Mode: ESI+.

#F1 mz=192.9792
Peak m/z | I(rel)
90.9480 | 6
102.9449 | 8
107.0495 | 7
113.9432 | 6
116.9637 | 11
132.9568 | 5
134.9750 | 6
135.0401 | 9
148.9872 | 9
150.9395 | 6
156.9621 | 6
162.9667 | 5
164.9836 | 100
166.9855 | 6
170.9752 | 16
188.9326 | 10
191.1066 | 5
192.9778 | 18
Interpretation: Reads as inorganic or metal-containing ion. This scan alone may not settle the call. Retention time: 898 s.

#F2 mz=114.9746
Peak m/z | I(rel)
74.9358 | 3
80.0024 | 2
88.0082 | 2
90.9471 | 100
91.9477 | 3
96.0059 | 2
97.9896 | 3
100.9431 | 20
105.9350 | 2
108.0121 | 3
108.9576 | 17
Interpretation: Reads as inorganic or metal-containing ion. Retention time: 898 s.

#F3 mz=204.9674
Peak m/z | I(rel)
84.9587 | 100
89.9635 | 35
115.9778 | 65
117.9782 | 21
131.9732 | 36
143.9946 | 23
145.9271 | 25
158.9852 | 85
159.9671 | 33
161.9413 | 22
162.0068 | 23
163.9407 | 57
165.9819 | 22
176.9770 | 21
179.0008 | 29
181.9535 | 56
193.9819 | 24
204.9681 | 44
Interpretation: No confident match or formula. Retention time: 900 s.

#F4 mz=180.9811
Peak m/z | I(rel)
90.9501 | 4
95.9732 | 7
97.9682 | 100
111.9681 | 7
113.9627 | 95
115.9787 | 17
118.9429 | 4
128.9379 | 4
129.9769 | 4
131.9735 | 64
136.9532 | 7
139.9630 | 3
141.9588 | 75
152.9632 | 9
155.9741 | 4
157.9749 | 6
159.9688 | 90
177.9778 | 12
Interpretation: Reads as inorganic or metal-containing ion. Retention time: 898 s.

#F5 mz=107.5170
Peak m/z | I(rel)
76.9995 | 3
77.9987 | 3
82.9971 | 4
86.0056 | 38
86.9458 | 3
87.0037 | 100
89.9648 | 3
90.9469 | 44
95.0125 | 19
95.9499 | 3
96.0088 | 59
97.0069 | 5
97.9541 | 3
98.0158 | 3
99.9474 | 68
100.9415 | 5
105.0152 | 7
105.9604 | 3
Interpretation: Unassigned. Retention time: 897 s.

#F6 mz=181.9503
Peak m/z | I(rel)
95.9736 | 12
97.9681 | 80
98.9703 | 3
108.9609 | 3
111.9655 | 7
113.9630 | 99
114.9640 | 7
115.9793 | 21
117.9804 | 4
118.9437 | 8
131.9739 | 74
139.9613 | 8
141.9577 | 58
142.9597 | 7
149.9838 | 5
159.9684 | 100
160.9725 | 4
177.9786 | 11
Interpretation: Reads as inorganic or metal-containing ion. Retention time: 899 s.

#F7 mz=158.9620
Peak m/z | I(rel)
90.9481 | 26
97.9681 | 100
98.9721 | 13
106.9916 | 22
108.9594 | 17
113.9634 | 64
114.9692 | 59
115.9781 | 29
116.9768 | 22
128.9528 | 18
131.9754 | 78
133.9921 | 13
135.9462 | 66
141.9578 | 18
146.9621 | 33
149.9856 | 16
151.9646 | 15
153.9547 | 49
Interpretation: Reads as inorganic or metal-containing ion. Retention time: 899 s.

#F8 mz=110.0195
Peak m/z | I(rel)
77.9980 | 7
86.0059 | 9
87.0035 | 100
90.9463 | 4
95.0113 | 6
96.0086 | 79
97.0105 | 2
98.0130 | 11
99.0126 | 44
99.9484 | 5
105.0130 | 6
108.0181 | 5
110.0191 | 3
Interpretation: Likely magnesium adduct ion: MgC2H7O2Na+. Retention time: 892 s.

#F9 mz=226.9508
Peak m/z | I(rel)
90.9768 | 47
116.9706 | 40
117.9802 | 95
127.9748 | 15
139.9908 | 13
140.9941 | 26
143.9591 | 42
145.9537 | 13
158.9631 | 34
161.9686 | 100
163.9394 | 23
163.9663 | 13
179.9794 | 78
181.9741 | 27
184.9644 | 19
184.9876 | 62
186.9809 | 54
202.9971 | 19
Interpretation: Reads as inorganic or metal-containing ion. Retention time: 883 s.

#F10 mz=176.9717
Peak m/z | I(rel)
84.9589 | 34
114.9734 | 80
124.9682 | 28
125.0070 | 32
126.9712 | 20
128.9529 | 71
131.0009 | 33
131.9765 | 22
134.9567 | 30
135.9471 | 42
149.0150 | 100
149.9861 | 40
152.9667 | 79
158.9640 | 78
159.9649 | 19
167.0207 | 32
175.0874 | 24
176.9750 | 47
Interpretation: Ion formula probably CH7O6P2+. Much of the strong signal is not assigned to this ion. Retention time: 901 s.

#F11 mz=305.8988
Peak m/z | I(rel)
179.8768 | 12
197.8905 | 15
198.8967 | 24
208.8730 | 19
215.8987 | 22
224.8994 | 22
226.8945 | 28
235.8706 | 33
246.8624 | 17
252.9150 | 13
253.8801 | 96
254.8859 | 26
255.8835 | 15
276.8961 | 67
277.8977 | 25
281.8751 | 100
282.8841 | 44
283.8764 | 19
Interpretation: Reads as inorganic or metal-containing ion. Retention time: 896 s.

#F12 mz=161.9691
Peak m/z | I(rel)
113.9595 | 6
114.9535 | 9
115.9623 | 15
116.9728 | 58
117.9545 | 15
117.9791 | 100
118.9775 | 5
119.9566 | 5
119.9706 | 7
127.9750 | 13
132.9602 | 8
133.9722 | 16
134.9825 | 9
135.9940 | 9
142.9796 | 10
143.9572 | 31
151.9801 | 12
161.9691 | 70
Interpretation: Reads as inorganic or metal-containing ion. Retention time: 887 s.

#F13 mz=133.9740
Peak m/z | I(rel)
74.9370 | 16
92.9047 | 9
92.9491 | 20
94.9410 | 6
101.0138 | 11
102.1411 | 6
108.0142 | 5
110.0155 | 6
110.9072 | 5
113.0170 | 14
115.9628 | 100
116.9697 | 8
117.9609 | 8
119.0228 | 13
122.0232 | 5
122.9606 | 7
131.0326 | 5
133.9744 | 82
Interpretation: Reads as inorganic or metal-containing ion. This scan alone may not settle the call. Retention time: 887 s.

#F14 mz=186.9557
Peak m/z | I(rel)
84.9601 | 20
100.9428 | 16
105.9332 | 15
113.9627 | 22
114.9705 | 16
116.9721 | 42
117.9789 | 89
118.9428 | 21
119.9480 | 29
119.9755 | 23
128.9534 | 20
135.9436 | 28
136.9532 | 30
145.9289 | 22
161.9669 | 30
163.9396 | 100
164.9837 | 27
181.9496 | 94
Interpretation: Reads as inorganic or metal-containing ion. Retention time: 899 s.

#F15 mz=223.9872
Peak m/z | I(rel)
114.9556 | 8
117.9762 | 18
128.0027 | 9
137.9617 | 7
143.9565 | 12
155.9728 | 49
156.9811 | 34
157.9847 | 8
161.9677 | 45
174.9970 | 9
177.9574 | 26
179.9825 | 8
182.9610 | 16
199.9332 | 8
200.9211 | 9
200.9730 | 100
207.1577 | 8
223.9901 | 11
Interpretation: Reads as inorganic or metal-containing ion. Retention time: 883 s.

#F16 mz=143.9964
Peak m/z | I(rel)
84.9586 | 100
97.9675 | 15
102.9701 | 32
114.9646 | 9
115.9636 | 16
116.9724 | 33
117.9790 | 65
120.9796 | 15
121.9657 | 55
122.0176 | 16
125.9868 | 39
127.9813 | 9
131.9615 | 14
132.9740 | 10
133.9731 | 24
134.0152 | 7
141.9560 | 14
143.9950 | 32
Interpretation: Reads as inorganic or metal-containing ion. Retention time: 891 s.

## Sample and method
Species: Mus musculus
MS platform: maXis
Health: autism spectrum disorder model
Dataset: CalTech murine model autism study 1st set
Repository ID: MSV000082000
